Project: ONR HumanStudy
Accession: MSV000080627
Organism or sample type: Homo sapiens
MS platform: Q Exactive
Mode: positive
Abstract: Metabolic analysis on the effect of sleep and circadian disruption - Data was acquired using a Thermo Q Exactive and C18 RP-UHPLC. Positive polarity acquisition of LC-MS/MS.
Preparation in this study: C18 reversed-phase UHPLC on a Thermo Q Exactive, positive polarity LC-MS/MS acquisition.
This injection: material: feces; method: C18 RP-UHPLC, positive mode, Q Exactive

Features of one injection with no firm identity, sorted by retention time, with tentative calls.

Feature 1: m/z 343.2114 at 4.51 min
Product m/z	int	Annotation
55.055	417	C4H7+
67.055	442	C5H7+
69.070	394	C5H9+
71.086	725	C5H11+
81.070	875	C6H9+
83.049	275	C5H7O+
83.086	526	C6H11+
85.028	516	C4H5O2+
85.065	258	C5H9O+
93.070	515	C7H9+
95.016	300
95.085	1000	C7H11+
97.066	300
97.101	579	C7H13+
99.044	434	C5H7O2+
99.080	712	C6H11O+
107.085	667	C8H11+
109.066	275
109.101	617	C8H13+
111.080	272	C7H11O+
119.086	382	C9H11+
121.101	608	C9H13+
123.080	381
125.096	839
133.103	320
135.119	283
137.096	352	C9H13O+
139.112	269	C9H15O+
147.117	247	C11H15+
153.091	274	C9H13O2+
162.113	248
165.093	303
189.112	468	C9H17O4+
193.123	436	C12H17O2+
291.200	427
309.204	479
Which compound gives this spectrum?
Tentative composition C18H31O6+. This scan alone may not settle the call.

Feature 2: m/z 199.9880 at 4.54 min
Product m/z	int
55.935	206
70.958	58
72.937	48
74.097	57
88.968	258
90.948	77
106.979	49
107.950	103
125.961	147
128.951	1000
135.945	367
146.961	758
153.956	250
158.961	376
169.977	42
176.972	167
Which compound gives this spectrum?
Likely inorganic or metal-containing ion.

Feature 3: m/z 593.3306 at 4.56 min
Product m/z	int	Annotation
55.055	81	C4H7+
67.055	65	C5H7+
81.070	101	C6H9+
83.086	116	C6H11+
93.071	101	C7H9+
95.085	103	C7H11+
97.101	145	C7H13+
107.086	123	C8H11+
109.101	86	C8H13+
111.082	76
121.103	69
123.082	76
124.077	74
125.096	277
149.098	68
165.093	90
175.099	66
180.102	1000	C10H14NO2+
189.112	169	C9H17O4+
209.079	98
213.112	98	C11H17O4+
227.128	306
228.134	78
245.138	145	C12H21O5+
301.153	166	C17H21N2O3+
303.169	432	C17H23N2O3+
304.177	76
343.165	377	C19H23N2O4+
344.172	915	C19H24N2O4+•
345.178	402
377.200	65
399.240	91	C22H31N4O3+
468.250	128	C26H34N3O5+
469.256	102	C28H37O6+
470.268	135	C31H36NO3+
593.333	519	C33H45N4O6+ precursor
Identity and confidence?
Likely formula C33H44N4O6 ([M+H]+, ion C33H45N4O6+).
Chance of each structure for C33H44N4O6 [M+H]+: 47% Urobilinogen, CCC1=C(C)C(Cc2[nH]c(Cc3[nH]c(CC4NC(=O)C(C)=C4CC)c(C)c3CCC(=O)O)c(CCC(=O)O)c2C)NC1=O | 3% CCC1=C(C)C(Cc2[nH]c(Cc3[nH]c(C=C4NC(=O)C(C)C4CC)c(C)c3CCC(=O)O)c(CCC(=O)O)c2C)NC1=O | 3% CCC1=C(C)C(Cc2[nH]c(Cc3[nH]c(CC4NC(=O)C(CC)=C4C)c(C)c3CCC(=O)O)c(CCC(=O)O)c2C)NC1=O | 47% something else

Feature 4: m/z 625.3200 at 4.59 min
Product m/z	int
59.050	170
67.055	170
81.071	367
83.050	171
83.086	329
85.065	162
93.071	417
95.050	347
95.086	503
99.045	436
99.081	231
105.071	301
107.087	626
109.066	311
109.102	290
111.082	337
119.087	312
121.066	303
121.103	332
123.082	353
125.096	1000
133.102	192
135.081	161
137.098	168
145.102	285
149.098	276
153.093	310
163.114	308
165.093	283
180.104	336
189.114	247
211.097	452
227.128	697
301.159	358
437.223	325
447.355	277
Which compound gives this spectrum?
Tentative composition C30H50NaO12+. This ion alone may not settle the call.

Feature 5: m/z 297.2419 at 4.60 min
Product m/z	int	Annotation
55.055	312	C4H7+
57.070	248	C4H9+
67.054	513	C5H7+
69.070	530	C5H9+
71.049	206	C4H7O+
71.086	368	C5H11+
79.054	159	C6H7+
81.070	928	C6H9+
83.086	564	C6H11+
85.065	159	C5H9O+
93.070	401	C7H9+
95.085	1000	C7H11+
97.065	199	C6H9O+
97.101	818	C7H13+
99.080	327	C6H11O+
107.050	199
107.085	412	C8H11+
109.101	643	C8H13+
111.080	226	C7H11O+
111.117	205	C8H15+
119.086	185	C9H11+
121.101	454	C9H13+
123.117	283	C9H15+
125.096	528
133.065	583	C9H9O+
133.101	213	C10H13+
135.117	377	C10H15+
137.096	155	C9H13O+
147.117	215	C11H15+
149.133	223	C11H17+
161.133	181	C12H17+
189.112	436
261.221	163	C18H29O+
279.200	160
279.236	482
280.238	153
What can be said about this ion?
Tentative composition C18H33O3+. This scan alone may not settle the call.

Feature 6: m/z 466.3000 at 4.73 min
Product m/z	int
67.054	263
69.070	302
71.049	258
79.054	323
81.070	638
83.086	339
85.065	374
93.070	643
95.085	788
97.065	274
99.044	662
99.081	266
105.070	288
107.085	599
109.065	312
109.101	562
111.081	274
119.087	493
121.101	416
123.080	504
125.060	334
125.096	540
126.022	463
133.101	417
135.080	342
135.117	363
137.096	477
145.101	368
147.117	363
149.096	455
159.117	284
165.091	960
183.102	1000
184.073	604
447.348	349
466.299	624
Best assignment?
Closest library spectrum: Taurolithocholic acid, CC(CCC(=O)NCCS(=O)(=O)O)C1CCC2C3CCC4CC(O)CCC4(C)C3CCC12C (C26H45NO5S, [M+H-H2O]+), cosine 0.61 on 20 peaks; too weak to name it. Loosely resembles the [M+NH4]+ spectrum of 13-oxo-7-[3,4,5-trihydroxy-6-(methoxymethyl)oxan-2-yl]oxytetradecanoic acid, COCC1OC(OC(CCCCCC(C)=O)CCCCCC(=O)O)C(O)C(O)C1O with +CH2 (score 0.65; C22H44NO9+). Tentative formulas, best first: C22H44NO9+ (score 0.35, explains 91%). By mass alone: 159.117 C12H15+, 147.117 C11H15+, 145.101 C11H13+, 135.117 C10H15+, 133.101 C10H13+, 121.101 C9H13+, 111.081 C7H11O+, 109.101 C8H13+, 107.085 C8H11+, 105.070 C8H9+, 99.081 C6H11O+, 95.085 C7H11+, 93.070 C7H9+, 83.086 C6H11+, 81.070 C6H9+, 79.054 C6H7+, 69.070 C5H9+, 67.054 C5H7+.

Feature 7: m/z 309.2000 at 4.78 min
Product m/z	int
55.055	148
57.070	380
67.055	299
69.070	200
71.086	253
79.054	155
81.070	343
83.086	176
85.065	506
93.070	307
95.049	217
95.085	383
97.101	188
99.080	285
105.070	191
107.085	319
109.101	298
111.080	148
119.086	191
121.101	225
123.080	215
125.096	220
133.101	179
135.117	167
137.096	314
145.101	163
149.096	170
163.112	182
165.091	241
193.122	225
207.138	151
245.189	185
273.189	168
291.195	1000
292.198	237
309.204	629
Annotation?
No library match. Formula: undetermined. By mass alone: 145.101 C11H13+, 135.117 C10H15+, 133.101 C10H13+, 121.101 C9H13+, 119.086 C9H11+, 109.101 C8H13+, 107.085 C8H11+, 105.070 C8H9+, 97.101 C7H13+, 95.085 C7H11+, 93.070 C7H9+, 83.086 C6H11+, 81.070 C6H9+, 79.054 C6H7+, 71.086 C5H11+, 69.070 C5H9+, 67.055 C5H7+, 57.070 C4H9+, 55.055 C4H7+.

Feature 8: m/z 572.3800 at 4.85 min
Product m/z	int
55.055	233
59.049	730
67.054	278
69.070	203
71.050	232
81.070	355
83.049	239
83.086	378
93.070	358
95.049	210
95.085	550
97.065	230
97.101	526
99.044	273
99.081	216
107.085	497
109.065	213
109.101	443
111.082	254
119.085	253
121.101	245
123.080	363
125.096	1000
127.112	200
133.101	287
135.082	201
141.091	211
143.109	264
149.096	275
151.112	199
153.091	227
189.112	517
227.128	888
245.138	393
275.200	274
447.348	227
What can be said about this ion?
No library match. Tentative formulas, best first: C30H54NO9+ (score 0.29, explains 92%). By mass alone: 151.112 C10H15O+, 133.101 C10H13+, 121.101 C9H13+, 119.085 C9H11+, 109.101 C8H13+, 107.085 C8H11+, 97.101 C7H13+, 95.085 C7H11+, 93.070 C7H9+, 83.086 C6H11+, 81.070 C6H9+, 71.050 C4H7O+, 69.070 C5H9+, 67.054 C5H7+, 59.049 C3H7O+, 55.055 C4H7+.
